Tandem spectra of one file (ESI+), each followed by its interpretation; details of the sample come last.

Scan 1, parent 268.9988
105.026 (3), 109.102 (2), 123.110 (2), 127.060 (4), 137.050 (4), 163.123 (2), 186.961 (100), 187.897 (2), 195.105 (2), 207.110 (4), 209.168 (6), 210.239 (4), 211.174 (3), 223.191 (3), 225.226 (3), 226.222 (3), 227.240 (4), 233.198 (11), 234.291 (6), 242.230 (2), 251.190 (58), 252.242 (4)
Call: Reads as salt cluster ion (C6H9O6Na4+). This scan alone may not settle the call. Estimated probability 0.95. Elutes at 5393 s.

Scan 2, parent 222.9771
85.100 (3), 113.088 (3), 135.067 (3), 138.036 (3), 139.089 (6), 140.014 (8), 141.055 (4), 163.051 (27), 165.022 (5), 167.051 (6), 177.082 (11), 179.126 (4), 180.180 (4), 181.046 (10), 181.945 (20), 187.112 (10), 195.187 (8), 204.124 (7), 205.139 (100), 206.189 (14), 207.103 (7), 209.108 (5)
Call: Likely inorganic or metal-containing ion. This scan alone may not settle the call. Estimated probability 0.78. Elutes at 5385 s.

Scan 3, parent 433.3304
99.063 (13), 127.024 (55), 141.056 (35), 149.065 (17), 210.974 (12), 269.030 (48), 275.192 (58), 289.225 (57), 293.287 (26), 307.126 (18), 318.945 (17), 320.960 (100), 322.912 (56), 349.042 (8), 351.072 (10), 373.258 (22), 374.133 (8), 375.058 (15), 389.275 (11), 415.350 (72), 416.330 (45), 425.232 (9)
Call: Best ion formula, uncertain: C27H45O4+. Much of the strong signal is not assigned to this ion. Elutes at 5390 s.

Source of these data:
Organism or sample type: Homo sapiens
Instrument: LTQ Orbitrap Velos
Sample metadata: material: Calu-3 2B4 cells; method: lipidomics, positive mode; time: 24 hours; treatment: icMERS-CoV infection
Title: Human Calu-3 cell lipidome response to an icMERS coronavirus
